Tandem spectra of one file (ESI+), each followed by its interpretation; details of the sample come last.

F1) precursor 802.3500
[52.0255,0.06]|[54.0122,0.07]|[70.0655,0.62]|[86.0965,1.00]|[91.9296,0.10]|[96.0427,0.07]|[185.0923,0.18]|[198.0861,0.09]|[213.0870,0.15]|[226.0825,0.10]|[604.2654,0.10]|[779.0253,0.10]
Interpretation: Small ions: 86.0965 C5H12N+, 70.0655 C4H8N+. Commonly read as 86.0965 (leucine or isoleucine immonium), 70.0655 (proline immonium), though other structures fit. It comes off at 46 s.

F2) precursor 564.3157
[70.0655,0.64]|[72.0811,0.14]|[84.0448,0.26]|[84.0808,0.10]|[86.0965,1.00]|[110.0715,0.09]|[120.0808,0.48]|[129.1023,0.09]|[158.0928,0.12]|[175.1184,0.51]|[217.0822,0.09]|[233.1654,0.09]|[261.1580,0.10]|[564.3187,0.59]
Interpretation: Small ions: 120.0808 C8H10N+, 110.0715 C5H8N3+, 86.0965 C5H12N+, 84.0808 C5H10N+, 84.0448 C4H6NO+, 72.0811 C4H10N+, 70.0655 C4H8N+. Commonly read as 120.0808 (phenylalanine immonium), 86.0965 (leucine or isoleucine immonium), 84.0448 (glutamate or glutamine fragment), though other structures fit. It comes off at 60 s.

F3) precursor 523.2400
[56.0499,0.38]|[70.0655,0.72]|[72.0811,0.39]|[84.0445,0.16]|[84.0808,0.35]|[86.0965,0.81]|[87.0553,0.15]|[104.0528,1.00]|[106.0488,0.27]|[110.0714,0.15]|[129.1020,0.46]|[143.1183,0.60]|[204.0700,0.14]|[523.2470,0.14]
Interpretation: Small ions: 143.1183 C7H15N2O+, 110.0714 C5H8N3+, 87.0553 C3H7N2O+, 86.0965 C5H12N+, 84.0808 C5H10N+, 84.0445 C4H6NO+, 72.0811 C4H10N+, 70.0655 C4H8N+, 56.0499 C3H6N+. Commonly read as 110.0714 (histidine immonium), 86.0965 (leucine or isoleucine immonium), 84.0808 (lysine or pipecolate immonium), though other structures fit. It comes off at 88 s.

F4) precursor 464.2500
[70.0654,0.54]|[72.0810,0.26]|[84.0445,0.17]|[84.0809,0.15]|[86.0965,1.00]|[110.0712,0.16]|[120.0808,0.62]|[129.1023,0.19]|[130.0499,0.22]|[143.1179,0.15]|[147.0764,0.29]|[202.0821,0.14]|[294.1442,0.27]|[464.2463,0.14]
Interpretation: Tentative composition C22H34N5O6+. This spectrum alone may not be enough to confirm it. It comes off at 119 s.
Structure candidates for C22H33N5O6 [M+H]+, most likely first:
- NCC(=O)N1CCCC1C(=O)N1CCCC1C(=O)N1CCCC1C(=O)N1CCCC1C(=O)O, p=0.46
- not listed, p=0.54
Peaks:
- 464.2463 precursor
- 294.1442 C14H20N3O4+
- 202.0821 C7H12N3O4+
- 147.0764 C5H11N2O3+
- 143.1179 C7H15N2O+
- 130.0499 C5H8NO3+
- 120.0808 C8H10N+
- 110.0712 C5H8N3+
- 86.0965 C5H12N+
- 84.0809 C5H10N+
- 84.0445 C4H6NO+
- 72.0810 C4H10N+
- 70.0654 C4H8N+

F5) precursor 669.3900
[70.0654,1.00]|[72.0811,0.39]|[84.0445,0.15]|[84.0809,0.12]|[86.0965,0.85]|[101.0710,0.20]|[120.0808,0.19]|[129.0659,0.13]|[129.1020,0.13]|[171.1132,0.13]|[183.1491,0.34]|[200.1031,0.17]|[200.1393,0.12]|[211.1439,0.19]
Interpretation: Small ions: 171.1132 C8H15N2O2+, 129.0659 C5H9N2O2+, 120.0808 C8H10N+, 101.0710 C4H9N2O+, 86.0965 C5H12N+, 84.0809 C5H10N+, 84.0445 C4H6NO+, 72.0811 C4H10N+, 70.0654 C4H8N+. Commonly read as 120.0808 (phenylalanine immonium), 86.0965 (leucine or isoleucine immonium), 70.0654 (proline immonium), though other structures fit. It comes off at 167 s.

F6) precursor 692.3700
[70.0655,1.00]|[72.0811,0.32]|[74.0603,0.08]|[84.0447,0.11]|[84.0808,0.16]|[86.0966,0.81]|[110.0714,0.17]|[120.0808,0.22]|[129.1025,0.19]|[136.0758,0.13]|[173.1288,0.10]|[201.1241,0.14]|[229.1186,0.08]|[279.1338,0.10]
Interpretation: Small ions: 173.1288 C8H17N2O2+, 136.0758 C8H10NO+, 120.0808 C8H10N+, 110.0714 C5H8N3+, 86.0966 C5H12N+, 84.0808 C5H10N+, 84.0447 C4H6NO+, 74.0603 C3H8NO+, 72.0811 C4H10N+, 70.0655 C4H8N+. Commonly read as 120.0808 (phenylalanine immonium), 110.0714 (histidine immonium), 86.0966 (leucine or isoleucine immonium), though other structures fit. It comes off at 194 s.

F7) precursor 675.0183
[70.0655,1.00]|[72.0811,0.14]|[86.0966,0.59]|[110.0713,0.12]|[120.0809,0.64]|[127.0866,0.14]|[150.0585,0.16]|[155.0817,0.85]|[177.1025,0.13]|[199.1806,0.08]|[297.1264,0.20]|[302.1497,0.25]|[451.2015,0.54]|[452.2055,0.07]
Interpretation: Small ions: 155.0817 C7H11N2O2+, 127.0866 C6H11N2O+, 120.0809 C8H10N+, 110.0713 C5H8N3+, 86.0966 C5H12N+, 72.0811 C4H10N+, 70.0655 C4H8N+. Commonly read as 120.0809 (phenylalanine immonium), 86.0966 (leucine or isoleucine immonium), 70.0655 (proline immonium), though other structures fit. It comes off at 214 s.

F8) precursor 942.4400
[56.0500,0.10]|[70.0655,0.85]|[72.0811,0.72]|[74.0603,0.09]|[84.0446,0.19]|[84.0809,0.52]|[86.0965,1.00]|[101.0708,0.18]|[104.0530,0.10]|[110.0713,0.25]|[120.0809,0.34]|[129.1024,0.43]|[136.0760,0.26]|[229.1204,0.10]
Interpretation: Small ions: 136.0760 C8H10NO+, 120.0809 C8H10N+, 110.0713 C5H8N3+, 101.0708 C4H9N2O+, 86.0965 C5H12N+, 84.0809 C5H10N+, 84.0446 C4H6NO+, 74.0603 C3H8NO+, 72.0811 C4H10N+, 70.0655 C4H8N+, 56.0500 C3H6N+. Commonly read as 136.0760 (tyrosine immonium), 120.0809 (phenylalanine immonium), 110.0713 (histidine immonium), though other structures fit. It comes off at 235 s.

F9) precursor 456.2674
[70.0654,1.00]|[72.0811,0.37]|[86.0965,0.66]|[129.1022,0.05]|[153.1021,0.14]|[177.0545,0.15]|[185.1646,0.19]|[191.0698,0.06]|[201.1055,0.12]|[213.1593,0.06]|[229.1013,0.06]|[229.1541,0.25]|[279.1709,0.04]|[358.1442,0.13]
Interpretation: Small ions: 153.1021 C8H13N2O+, 86.0965 C5H12N+, 72.0811 C4H10N+, 70.0654 C4H8N+. Commonly read as 86.0965 (leucine or isoleucine immonium), 70.0654 (proline immonium), though other structures fit. It comes off at 241 s.

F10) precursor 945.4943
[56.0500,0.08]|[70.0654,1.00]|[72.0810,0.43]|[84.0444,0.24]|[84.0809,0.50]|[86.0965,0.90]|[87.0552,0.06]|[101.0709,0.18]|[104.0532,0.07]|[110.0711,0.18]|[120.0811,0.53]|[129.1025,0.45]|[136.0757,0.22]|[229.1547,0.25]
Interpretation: Small ions: 136.0757 C8H10NO+, 120.0811 C8H10N+, 110.0711 C5H8N3+, 101.0709 C4H9N2O+, 87.0552 C3H7N2O+, 86.0965 C5H12N+, 84.0809 C5H10N+, 84.0444 C4H6NO+, 72.0810 C4H10N+, 70.0654 C4H8N+, 56.0500 C3H6N+. Commonly read as 136.0757 (tyrosine immonium), 120.0811 (phenylalanine immonium), 110.0711 (histidine immonium), though other structures fit. It comes off at 256 s.

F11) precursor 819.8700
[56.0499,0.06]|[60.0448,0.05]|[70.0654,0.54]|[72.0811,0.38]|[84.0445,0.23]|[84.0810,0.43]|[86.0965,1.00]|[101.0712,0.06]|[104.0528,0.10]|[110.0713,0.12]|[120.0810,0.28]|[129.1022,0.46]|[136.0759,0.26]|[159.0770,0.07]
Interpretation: Small ions: 136.0759 C8H10NO+, 120.0810 C8H10N+, 110.0713 C5H8N3+, 101.0712 C4H9N2O+, 86.0965 C5H12N+, 84.0810 C5H10N+, 84.0445 C4H6NO+, 72.0811 C4H10N+, 70.0654 C4H8N+, 56.0499 C3H6N+. Commonly read as 136.0759 (tyrosine immonium), 120.0810 (phenylalanine immonium), 86.0965 (leucine or isoleucine immonium), though other structures fit. It comes off at 266 s.

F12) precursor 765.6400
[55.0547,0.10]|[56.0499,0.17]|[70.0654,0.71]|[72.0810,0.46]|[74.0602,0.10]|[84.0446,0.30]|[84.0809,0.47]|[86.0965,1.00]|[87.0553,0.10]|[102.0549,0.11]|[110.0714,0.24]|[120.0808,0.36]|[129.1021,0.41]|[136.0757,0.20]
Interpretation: Small ions: 136.0757 C8H10NO+, 120.0808 C8H10N+, 110.0714 C5H8N3+, 102.0549 C4H8NO2+, 87.0553 C3H7N2O+, 86.0965 C5H12N+, 84.0809 C5H10N+, 84.0446 C4H6NO+, 74.0602 C3H8NO+, 72.0810 C4H10N+, 70.0654 C4H8N+, 56.0499 C3H6N+, 55.0547 C4H7+. Commonly read as 136.0757 (tyrosine immonium), 120.0808 (phenylalanine immonium), 110.0714 (histidine immonium), though other structures fit. It comes off at 272 s.

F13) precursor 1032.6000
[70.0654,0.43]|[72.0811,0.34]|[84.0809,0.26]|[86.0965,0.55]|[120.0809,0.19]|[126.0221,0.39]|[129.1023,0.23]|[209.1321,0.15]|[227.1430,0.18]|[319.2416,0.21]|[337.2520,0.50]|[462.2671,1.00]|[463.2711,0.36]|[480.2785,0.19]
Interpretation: Small ions: 120.0809 C8H10N+, 86.0965 C5H12N+, 84.0809 C5H10N+, 72.0811 C4H10N+, 70.0654 C4H8N+. Commonly read as 120.0809 (phenylalanine immonium), 86.0965 (leucine or isoleucine immonium), 84.0809 (lysine or pipecolate immonium), though other structures fit. It comes off at 280 s.

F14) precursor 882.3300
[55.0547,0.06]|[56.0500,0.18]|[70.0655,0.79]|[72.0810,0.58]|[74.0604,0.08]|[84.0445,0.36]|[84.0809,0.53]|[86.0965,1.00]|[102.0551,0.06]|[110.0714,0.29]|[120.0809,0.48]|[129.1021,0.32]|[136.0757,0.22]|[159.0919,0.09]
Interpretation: Small ions: 159.0919 C10H11N2+, 136.0757 C8H10NO+, 120.0809 C8H10N+, 110.0714 C5H8N3+, 102.0551 C4H8NO2+, 86.0965 C5H12N+, 84.0809 C5H10N+, 84.0445 C4H6NO+, 74.0604 C3H8NO+, 72.0810 C4H10N+, 70.0655 C4H8N+, 56.0500 C3H6N+, 55.0547 C4H7+. Commonly read as 136.0757 (tyrosine immonium), 120.0809 (phenylalanine immonium), 110.0714 (histidine immonium), though other structures fit. It comes off at 305 s.

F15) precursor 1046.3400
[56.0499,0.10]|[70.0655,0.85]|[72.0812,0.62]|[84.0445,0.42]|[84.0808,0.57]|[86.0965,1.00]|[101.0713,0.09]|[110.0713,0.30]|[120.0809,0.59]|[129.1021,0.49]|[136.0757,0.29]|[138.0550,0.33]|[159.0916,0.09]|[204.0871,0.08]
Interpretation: Small ions: 159.0916 C10H11N2+, 138.0550 C7H8NO2+, 136.0757 C8H10NO+, 120.0809 C8H10N+, 110.0713 C5H8N3+, 101.0713 C4H9N2O+, 86.0965 C5H12N+, 84.0808 C5H10N+, 84.0445 C4H6NO+, 72.0812 C4H10N+, 70.0655 C4H8N+, 56.0499 C3H6N+. Commonly read as 136.0757 (tyrosine immonium), 120.0809 (phenylalanine immonium), 110.0713 (histidine immonium), though other structures fit. It comes off at 313 s.

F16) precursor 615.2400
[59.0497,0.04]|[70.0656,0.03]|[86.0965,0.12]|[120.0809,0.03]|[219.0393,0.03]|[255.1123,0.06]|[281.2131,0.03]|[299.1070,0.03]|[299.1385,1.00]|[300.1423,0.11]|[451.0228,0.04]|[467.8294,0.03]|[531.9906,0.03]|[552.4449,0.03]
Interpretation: Small ions: 86.0965 C5H12N+. Ranked ion formulas (unconfirmed): C27H39N2O14+ (score 0.24, explains 77%). It comes off at 319 s.

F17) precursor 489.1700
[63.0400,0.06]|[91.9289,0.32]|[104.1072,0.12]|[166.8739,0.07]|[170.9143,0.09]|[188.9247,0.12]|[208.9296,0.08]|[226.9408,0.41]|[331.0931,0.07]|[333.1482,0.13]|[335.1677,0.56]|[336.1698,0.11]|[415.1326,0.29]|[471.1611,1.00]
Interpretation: Losses from the precursor: H2O to 471.1611. Small ions: 104.1072 C5H14NO+. It comes off at 353 s.

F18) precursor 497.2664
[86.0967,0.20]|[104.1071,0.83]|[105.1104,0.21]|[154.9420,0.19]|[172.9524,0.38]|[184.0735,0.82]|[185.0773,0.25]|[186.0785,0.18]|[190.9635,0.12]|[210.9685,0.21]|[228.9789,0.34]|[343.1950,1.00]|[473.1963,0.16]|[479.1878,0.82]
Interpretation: Small ions: 104.1071 C5H14NO+, 86.0967 C5H12N+. Commonly read as 104.1071 (choline), though other structures fit. It comes off at 353 s.

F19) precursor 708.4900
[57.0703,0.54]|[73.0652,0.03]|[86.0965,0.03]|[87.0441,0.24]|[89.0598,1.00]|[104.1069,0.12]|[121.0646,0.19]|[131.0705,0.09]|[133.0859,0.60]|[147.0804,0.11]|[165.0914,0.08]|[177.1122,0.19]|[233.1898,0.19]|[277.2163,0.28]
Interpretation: [M+NH4]+ of C36H66O12, probably Octoxynol-11, CC(C)(C)CC(C)(C)c1ccc(OCCOCCOCCOCCOCCOCCOCCOCCOCCOCCOCCO)cc1. It comes off at 384 s.
Structure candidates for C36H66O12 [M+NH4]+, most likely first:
- Octoxynol-11, CC(C)(C)CC(C)(C)c1ccc(OCCOCCOCCOCCOCCOCCOCCOCCOCCOCCOCCO)cc1, p=0.75
- CCCCCCCCc1ccc(OCCOCCOCCOCCOCCOCCOCCOCCOCCOCCOCCO)cc1, p=0.03
- not listed, p=0.22
Peaks:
- 277.2163 C18H29O2+ (piece *CCOCCOc1ccc(C(C)(C)CC(C)(C)C)cc1)
- 233.1898 C16H25O+ (piece *CCOc1ccc(C(C)(C)CC(C)(C)C)cc1)
- 177.1122 C8H17O4+ (piece *CCOCCOCCOCCO)
- 165.0914 C10H13O2+
- 147.0804 C10H11O+
- 133.0859 C6H13O3+ (piece *CCOCCOCCO)
- 131.0705 C6H11O3+
- 121.0646 C8H9O+
- 89.0598 C4H9O2+ (piece *CCOCCO)
- 87.0441 C4H7O2+
- 57.0703 C4H9+ (piece *C(C)(C)C)

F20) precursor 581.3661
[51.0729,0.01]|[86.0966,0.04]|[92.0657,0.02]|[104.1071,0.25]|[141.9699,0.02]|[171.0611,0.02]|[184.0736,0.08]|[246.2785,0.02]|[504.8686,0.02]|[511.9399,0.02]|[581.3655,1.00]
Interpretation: Small ions: 104.1071 C5H14NO+, 86.0966 C5H12N+. Commonly read as 104.1071 (choline), though other structures fit. It comes off at 386 s.

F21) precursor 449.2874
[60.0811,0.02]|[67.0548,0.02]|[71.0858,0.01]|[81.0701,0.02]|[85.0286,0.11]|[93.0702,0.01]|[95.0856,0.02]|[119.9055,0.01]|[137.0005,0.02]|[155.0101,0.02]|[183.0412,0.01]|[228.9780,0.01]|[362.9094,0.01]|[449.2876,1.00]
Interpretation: Small ions: 95.0856 C7H11+, 93.0702 C7H9+, 85.0286 C4H5O2+, 81.0701 C6H9+, 71.0858 C5H11+, 67.0548 C5H7+, 60.0811 C3H10N+. Commonly read as 85.0286 (the acylcarnitine marker), though other structures fit. It comes off at 387 s.

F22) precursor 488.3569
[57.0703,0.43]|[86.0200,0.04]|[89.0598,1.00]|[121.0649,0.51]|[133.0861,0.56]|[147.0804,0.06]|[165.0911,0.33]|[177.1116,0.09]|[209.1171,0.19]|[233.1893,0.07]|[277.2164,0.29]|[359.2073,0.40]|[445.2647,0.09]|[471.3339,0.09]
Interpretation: [M+NH4]+ of C26H46O7, probably CC(C)(C)CC(C)(C)c1ccc(OCCOCCOCCOCCOCCOCCO)cc1. Likely class: Benzene and substituted derivatives. It comes off at 387 s.
Structure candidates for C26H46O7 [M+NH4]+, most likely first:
- CC(C)(C)CC(C)(C)c1ccc(OCCOCCOCCOCCOCCOCCO)cc1, p=0.77
- not listed, p=0.23
Peaks:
- 471.3339 C26H47O7+ (NH3 lost)
- 359.2073 C18H31O7+ (piece *c1ccc(OCCOCCOCCOCCOCCOCCO)cc1)
- 233.1893 C16H25O+ (piece *CCOc1ccc(C(C)(C)CC(C)(C)C)cc1)
- 209.1171 C12H17O3+
- 165.0911 C10H13O2+
- 147.0804 C10H11O+
- 121.0649 C8H9O+
- 57.0703 C4H9+ (piece *C(C)(C)C)

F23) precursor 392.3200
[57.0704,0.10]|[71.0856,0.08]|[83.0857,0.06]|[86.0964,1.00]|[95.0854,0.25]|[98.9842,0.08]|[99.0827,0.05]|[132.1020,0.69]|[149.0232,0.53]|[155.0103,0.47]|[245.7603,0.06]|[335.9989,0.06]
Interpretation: Small ions: 132.1020 C6H14NO2+, 95.0854 C7H11+, 86.0964 C5H12N+, 83.0857 C6H11+, 71.0856 C5H11+, 57.0704 C4H9+. Commonly read as 86.0964 (leucine or isoleucine immonium), though other structures fit. It comes off at 448 s.

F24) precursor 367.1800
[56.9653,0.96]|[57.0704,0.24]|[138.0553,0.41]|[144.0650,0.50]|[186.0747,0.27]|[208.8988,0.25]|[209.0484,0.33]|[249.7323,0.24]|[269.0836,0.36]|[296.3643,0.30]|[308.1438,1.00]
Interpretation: Small ions: 144.0650 C6H10NO3+, 138.0553 C7H8NO2+, 57.0704 C4H9+. It comes off at 458 s.

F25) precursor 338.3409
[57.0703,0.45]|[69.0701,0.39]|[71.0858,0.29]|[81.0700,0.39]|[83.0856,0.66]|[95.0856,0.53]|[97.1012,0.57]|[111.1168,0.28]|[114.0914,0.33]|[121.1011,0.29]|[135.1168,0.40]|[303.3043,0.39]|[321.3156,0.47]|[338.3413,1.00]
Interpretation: Ion C22H44NO+, likely [M+H]+ of C22H43NO; structure open. It comes off at 587 s.
Peaks:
- 338.3413 precursor
- 321.3156 C22H41O+ (NH3 lost)
- 303.3043 C22H39+ (H2O + NH3 lost)
- 135.1168 C10H15+
- 121.1011 C9H13+
- 114.0914 C6H12NO+
- 111.1168 C8H15+
- 97.1012 C7H13+
- 95.0856 C7H11+
- 83.0856 C6H11+
- 81.0700 C6H9+
- 71.0858 C5H11+
- 69.0701 C5H9+
- 57.0703 C4H9+

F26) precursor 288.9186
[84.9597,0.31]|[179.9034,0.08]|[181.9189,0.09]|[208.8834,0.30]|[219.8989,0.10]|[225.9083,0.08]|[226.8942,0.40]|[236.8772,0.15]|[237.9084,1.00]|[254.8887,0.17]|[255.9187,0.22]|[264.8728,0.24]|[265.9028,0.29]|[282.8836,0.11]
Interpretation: Reads as inorganic or metal-containing ion. It comes off at 720 s.

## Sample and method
Organism or sample type: Mus musculus
Acquired on: Q Exactive
Preparation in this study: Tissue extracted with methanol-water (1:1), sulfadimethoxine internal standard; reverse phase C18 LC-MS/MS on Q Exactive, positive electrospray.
Extract: methanol-water (1:1)
Method: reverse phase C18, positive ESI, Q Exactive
Dataset: ABX 3D Mouse Plates 1-16
Tags: 3DMouse
Accession: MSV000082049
